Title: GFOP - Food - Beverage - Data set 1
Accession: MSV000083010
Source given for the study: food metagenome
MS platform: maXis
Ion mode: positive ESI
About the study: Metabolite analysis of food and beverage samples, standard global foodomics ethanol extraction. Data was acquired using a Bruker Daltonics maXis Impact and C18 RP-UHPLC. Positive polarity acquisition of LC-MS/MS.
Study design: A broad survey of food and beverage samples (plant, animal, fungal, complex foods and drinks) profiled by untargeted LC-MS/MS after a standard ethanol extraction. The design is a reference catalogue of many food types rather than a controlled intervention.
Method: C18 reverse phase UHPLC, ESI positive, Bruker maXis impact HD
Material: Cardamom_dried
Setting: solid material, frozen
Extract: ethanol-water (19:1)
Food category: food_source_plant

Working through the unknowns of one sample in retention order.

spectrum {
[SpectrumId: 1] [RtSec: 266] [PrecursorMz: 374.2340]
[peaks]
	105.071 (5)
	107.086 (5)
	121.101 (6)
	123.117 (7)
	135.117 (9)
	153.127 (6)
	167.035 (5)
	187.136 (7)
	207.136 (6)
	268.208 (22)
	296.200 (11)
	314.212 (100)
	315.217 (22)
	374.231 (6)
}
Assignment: Best ion formula, uncertain: C22H32NO4+. (p = 0.69).
Annotated peaks: 105.071 C8H9+; 107.086 C8H11+; 167.035 C8H7O4+; 268.208 C19H26N+; 296.200 C17H28O4+•; 314.212 C20H28NO2+ (C2H4O2 lost); 374.231 C22H32NO4+ (precursor)

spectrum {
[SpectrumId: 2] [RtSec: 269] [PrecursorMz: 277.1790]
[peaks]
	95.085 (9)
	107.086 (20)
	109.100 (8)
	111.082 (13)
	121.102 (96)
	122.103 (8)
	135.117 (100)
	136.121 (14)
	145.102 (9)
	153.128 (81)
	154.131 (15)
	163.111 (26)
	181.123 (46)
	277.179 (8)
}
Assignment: Best ion formula, uncertain: C17H25O3+. (p = 0.59).
Annotated peaks: 95.085 C7H11+; 107.086 C8H11+; 111.082 C7H11O+; 145.102 C11H13+; 181.123 C11H17O2+ (C6H8O lost); 277.179 C17H25O3+ (precursor)

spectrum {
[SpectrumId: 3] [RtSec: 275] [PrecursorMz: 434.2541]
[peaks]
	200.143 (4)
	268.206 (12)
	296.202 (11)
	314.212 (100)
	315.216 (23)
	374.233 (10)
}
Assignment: Best ion formula, uncertain: C24H36NO6+. (p = 0.65).
Annotated peaks: 200.143 C14H18N+; 268.206 C19H26N+; 296.202 C20H26NO+; 314.212 C20H28NO2+; 374.233 C22H32NO4+ (C2H4O2 lost)

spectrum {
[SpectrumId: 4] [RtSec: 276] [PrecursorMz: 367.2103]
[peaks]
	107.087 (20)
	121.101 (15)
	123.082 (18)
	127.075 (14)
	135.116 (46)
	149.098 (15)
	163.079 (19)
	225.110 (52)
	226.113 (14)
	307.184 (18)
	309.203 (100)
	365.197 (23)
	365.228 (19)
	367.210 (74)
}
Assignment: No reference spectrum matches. No confident formula.

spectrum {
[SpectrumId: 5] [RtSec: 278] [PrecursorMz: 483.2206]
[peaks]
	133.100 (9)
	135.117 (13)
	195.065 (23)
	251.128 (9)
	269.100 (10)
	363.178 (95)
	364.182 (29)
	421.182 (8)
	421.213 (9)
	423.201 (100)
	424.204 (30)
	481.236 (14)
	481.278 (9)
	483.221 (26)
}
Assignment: Likely formula C22H36O10 ([M+Na]+, ion C22H36NaO10+). (p = 0.82).
Annotated peaks: 195.065 C10H11O4+; 251.128 C14H19O4+; 269.100 C11H18NaO6+; 363.178 C18H28NaO6+; 423.201 C20H32NaO8+ (C2H4O2 lost); 483.221 C22H36NaO10+ (precursor)

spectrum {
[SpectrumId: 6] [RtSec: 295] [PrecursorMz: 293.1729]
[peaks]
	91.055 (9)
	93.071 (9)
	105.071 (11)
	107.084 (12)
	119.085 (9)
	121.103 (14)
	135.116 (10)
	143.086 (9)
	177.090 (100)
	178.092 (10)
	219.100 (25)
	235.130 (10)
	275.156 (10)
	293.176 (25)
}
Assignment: Best ion formula, uncertain: C15H26NaO4+. (p = 0.82).
Annotated peaks: 91.055 C7H7+; 105.071 C8H9+; 143.086 C11H11+; 177.090 C9H14NaO2+; 219.100 C11H16NaO3+ (C4H10O lost); 293.176 C15H26NaO4+ (precursor)

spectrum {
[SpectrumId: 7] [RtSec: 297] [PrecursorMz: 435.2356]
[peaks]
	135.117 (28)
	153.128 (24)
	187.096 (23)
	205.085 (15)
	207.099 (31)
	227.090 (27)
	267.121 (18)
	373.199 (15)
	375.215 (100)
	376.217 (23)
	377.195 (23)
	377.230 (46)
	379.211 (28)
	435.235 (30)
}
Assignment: Likely formula C22H36O7 ([M+Na]+, ion C22H36NaO7+). (p = 0.77).
Annotated peaks: 207.099 C10H16NaO3+; 227.090 C9H16NaO5+; 267.121 C12H20NaO5+; 373.199 C20H30NaO5+ (C2H6O2 lost); 375.215 C20H32NaO5+ (C2H4O2 lost); 377.195 C19H30NaO6+ (C3H6O lost); 377.230 C20H34NaO5+ (C2H2O2 lost); 379.211 C19H32NaO6+ (C3H4O lost); 435.235 C22H36NaO7+ (precursor)

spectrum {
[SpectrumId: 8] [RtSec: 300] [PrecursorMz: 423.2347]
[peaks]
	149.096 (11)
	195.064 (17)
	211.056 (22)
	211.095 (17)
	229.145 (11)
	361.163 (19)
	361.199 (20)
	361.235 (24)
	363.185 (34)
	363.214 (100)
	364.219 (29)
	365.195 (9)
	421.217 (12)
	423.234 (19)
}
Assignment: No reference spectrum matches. No confident formula. Precursor loses C2H4O2 to 363.214.

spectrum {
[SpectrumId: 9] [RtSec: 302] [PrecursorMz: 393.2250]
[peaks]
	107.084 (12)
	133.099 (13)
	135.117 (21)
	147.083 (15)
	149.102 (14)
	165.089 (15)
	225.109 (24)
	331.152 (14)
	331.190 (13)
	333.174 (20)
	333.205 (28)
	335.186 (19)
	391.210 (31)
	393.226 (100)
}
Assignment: Best ion formula, uncertain: C20H34NaO6+. (p = 0.88).
Annotated peaks: 165.089 C8H14NaO2+; 333.205 C18H30NaO4+ (C2H4O2 lost); 393.226 C20H34NaO6+ (precursor)

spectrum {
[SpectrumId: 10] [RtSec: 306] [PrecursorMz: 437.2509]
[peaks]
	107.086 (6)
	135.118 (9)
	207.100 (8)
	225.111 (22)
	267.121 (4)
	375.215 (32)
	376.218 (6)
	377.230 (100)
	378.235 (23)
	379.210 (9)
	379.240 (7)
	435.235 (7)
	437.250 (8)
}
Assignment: Likely formula C22H38O7 ([M+Na]+, ion C22H38NaO7+). (p = 0.76).
Annotated peaks: 107.086 C8H11+; 207.100 C10H16NaO3+; 225.111 C10H18NaO4+; 267.121 C12H20NaO5+; 375.215 C20H32NaO5+ (C2H6O2 lost); 377.230 C20H34NaO5+ (C2H4O2 lost); 379.210 C19H32NaO6+ (C3H6O lost); 437.250 C22H38NaO7+ (precursor)

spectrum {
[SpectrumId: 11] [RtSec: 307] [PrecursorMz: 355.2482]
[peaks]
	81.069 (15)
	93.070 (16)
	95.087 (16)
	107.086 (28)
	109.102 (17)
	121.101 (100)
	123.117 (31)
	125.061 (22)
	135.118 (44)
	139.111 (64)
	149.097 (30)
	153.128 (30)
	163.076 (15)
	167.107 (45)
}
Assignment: Likely formula C20H34O5 ([M+H]+, ion C20H35O5+). (p = 0.85).
Annotated peaks: 81.069 C6H9+; 93.070 C7H9+; 95.087 C7H11+; 107.086 C8H11+; 109.102 C8H13+; 125.061 C7H9O2+; 139.111 C9H15O+; 149.097 C10H13O+; 163.076 C10H11O2+; 167.107 C10H15O2+

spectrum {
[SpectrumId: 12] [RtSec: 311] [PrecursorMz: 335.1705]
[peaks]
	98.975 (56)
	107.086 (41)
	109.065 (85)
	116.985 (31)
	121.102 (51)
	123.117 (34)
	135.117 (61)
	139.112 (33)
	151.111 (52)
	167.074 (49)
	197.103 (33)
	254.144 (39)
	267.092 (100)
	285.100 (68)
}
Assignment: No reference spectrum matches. No confident formula. Fragments with one fitting formula: 139.112 C9H15O+, 109.065 C7H9O+, 107.086 C8H11+.

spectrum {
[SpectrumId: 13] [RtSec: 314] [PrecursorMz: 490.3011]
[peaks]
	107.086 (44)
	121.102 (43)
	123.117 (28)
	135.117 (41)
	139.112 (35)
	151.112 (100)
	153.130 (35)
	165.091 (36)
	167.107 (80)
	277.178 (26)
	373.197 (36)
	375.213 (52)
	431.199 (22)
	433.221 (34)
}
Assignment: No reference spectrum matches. No confident formula. Fragments with one fitting formula: 107.086 C8H11+.

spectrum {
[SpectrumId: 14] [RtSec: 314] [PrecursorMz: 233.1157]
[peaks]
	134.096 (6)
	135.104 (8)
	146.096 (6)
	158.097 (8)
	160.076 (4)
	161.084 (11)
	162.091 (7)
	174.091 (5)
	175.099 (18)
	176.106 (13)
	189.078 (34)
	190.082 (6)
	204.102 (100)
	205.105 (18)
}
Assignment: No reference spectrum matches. No confident formula. Fragments with one fitting formula: 158.097 C11H12N+.

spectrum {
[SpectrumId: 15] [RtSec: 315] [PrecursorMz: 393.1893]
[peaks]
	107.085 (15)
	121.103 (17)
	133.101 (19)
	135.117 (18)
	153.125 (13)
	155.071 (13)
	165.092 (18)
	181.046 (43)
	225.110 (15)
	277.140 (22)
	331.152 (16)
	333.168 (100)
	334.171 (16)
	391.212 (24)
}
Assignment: Best ion formula, uncertain: C19H30NaO7+. (p = 0.71).
Annotated peaks: 107.085 C8H11+; 155.071 C8H11O3+; 165.092 C10H13O2+; 225.110 C10H18NaO4+; 331.152 C17H24NaO5+ (C2H6O2 lost); 333.168 C17H26NaO5+ (C2H4O2 lost)

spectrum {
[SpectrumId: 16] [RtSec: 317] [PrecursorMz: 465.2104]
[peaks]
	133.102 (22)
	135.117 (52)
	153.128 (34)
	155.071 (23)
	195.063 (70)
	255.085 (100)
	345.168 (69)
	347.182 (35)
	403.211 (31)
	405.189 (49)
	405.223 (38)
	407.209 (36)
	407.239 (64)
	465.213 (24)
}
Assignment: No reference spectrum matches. Tentative formulas, best first: C22H34NaO9+ (74% of fragment height). Precursor loses C2H4O2 to 405.189. Fragments with one fitting formula: 155.071 C8H11O3+.

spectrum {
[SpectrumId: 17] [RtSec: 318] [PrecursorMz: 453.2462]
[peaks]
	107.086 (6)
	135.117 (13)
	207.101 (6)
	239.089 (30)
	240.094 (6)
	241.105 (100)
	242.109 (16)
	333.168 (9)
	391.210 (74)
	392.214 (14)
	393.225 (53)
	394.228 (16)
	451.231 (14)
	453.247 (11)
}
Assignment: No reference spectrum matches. No confident formula. Precursor loses C2H4O2 to 393.225. Fragments with one fitting formula: 107.086 C8H11+.

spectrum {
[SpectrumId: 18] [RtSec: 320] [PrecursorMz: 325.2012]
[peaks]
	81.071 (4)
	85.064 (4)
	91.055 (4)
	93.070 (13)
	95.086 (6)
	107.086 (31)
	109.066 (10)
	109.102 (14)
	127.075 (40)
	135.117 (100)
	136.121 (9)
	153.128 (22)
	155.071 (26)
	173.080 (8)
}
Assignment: Likely formula C18H28O5 ([M+H]+, ion C18H29O5+). (p = 0.78).
Annotated peaks: 81.071 C6H9+; 85.064 C5H9O+; 91.055 C7H7+; 93.070 C7H9+; 95.086 C7H11+; 107.086 C8H11+; 109.066 C7H9O+; 109.102 C8H13+; 127.075 C7H11O2+; 155.071 C8H11O3+

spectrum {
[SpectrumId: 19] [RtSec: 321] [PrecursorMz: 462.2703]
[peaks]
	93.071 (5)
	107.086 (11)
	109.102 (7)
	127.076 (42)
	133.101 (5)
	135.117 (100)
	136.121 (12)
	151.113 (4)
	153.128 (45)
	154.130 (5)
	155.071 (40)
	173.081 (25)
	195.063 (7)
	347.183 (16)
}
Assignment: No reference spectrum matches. Tentative formulas, best first: C22H40NO9+ (74% of fragment height). Top candidate: [M+NH4]+ of C22H36O9. Assuming C22H40NO9+: fragments: 173.081 C8H13O4+, 155.071 C8H11O3+, 127.076 C7H11O2+, 109.102 C8H13+, 107.086 C8H11+, 93.071 C7H9+.

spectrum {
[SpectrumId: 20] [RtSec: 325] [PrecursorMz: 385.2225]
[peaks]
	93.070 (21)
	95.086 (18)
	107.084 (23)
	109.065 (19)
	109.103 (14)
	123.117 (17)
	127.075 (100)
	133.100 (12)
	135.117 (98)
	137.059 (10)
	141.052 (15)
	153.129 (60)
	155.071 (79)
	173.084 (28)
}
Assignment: Likely formula C20H32O7 ([M+H]+, ion C20H33O7+). (p = 0.84).
Annotated peaks: 93.070 C7H9+; 95.086 C7H11+; 109.065 C7H9O+; 127.075 C7H11O2+; 155.071 C8H11O3+

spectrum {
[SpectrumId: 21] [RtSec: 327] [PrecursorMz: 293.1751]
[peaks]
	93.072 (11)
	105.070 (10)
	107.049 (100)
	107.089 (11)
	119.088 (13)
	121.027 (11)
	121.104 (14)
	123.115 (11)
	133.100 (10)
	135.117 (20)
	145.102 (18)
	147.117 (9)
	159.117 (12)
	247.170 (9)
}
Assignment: Likely formula C17H24O4 ([M+H]+, ion C17H25O4+). (p = 0.79).
Annotated peaks: 105.070 C8H9+; 107.049 C7H7O+; 145.102 C11H13+; 147.117 C11H15+; 159.117 C12H15+; 247.170 C16H23O2+ (CH2O2 lost)

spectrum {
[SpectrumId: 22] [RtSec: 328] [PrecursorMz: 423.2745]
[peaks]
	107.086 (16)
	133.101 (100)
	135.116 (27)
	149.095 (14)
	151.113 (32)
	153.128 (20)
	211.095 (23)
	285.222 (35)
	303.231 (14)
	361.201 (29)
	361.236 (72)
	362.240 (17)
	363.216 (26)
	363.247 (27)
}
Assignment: Best ion formula, uncertain: C24H39O6+.

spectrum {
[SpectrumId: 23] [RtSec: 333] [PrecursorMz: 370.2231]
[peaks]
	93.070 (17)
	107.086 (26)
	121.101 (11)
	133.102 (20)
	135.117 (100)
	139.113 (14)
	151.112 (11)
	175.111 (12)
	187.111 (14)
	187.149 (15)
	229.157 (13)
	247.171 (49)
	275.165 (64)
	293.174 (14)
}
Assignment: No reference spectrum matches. Tentative formulas, best first: C19H32NO6+ (69% of fragment height). Assuming C19H32NO6+: main product ions: 293.174 C17H25O4+, 275.165 C17H23O3+, 247.171 C16H23O2+, 187.149 C14H19+, 187.111 C13H15O+, 107.086 C8H11+, 93.070 C7H9+.

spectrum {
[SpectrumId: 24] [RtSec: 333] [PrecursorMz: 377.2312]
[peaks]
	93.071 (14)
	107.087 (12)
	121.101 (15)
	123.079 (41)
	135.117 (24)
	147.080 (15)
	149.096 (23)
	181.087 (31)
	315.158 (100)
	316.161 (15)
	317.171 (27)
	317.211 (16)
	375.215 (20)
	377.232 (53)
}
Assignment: Best ion formula, uncertain: C22H33O5+. This spectrum alone may not be enough to confirm it.

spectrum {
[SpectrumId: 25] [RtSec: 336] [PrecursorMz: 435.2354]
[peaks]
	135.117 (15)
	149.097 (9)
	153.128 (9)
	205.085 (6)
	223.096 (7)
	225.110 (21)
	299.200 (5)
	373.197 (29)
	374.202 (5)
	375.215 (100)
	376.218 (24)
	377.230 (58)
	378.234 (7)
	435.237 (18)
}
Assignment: Likely formula C22H36O7 ([M+Na]+, ion C22H36NaO7+). (p = 0.77).
Annotated peaks: 149.097 C10H13O+; 205.085 C10H14NaO3+; 223.096 C10H16NaO4+; 225.110 C10H18NaO4+; 299.200 C18H28NaO2+; 375.215 C20H32NaO5+ (C2H4O2 lost); 377.230 C20H34NaO5+ (C2H2O2 lost); 435.237 C22H36NaO7+ (precursor)

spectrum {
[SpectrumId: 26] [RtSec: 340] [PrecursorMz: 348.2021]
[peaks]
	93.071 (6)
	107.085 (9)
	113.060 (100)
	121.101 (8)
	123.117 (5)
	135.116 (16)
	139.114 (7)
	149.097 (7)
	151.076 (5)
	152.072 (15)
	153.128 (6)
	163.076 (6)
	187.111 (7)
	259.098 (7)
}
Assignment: Best ion formula, uncertain: C16H30NO7+. (p = 0.81).
Structure candidates for C16H26O7 [M+NH4]+, most likely first: Tetraethylene glycol dimethacrylate, C=C(C)C(=O)OCCOCCOCCOCCOC(=O)C(=C)C: 0.30; something else: 0.70
Annotated peaks: 93.071 C7H9+; 107.085 C8H11+; 113.060 C6H9O2+; 149.097 C10H13O+; 151.076 C9H11O2+; 152.072 C8H10NO2+; 163.076 C10H11O2+

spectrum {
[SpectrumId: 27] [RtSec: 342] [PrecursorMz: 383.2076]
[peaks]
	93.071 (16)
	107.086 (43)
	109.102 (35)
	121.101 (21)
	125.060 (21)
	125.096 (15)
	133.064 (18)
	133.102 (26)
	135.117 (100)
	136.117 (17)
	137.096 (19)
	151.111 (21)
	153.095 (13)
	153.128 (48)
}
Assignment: Best ion formula, uncertain: C20H31O7+. This spectrum alone may not be enough to confirm it. (p = 0.52).
Annotated peaks: 93.071 C7H9+; 107.086 C8H11+; 109.102 C8H13+; 125.060 C7H9O2+; 125.096 C8H13O+; 137.096 C9H13O+

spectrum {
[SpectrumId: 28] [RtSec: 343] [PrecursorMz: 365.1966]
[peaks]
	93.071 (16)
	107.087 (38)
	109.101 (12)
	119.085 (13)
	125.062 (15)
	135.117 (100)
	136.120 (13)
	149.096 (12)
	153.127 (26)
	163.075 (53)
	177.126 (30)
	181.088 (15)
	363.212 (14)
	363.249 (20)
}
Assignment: Likely formula C20H28O6 ([M+H]+, ion C20H29O6+). This scan alone may not settle the call. (p = 0.76).
Annotated peaks: 109.101 C8H13+; 149.096 C10H13O+; 163.075 C10H11O2+

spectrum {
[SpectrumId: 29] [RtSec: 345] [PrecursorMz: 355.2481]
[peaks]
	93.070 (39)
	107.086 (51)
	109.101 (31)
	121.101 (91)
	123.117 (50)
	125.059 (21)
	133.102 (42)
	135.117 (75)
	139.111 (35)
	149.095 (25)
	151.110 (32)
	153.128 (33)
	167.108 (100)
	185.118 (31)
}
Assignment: Likely formula C20H34O5 ([M+H]+, ion C20H35O5+). (p = 0.84).
Annotated peaks: 93.070 C7H9+; 107.086 C8H11+; 109.101 C8H13+; 125.059 C7H9O2+; 167.108 C10H15O2+; 185.118 C10H17O3+
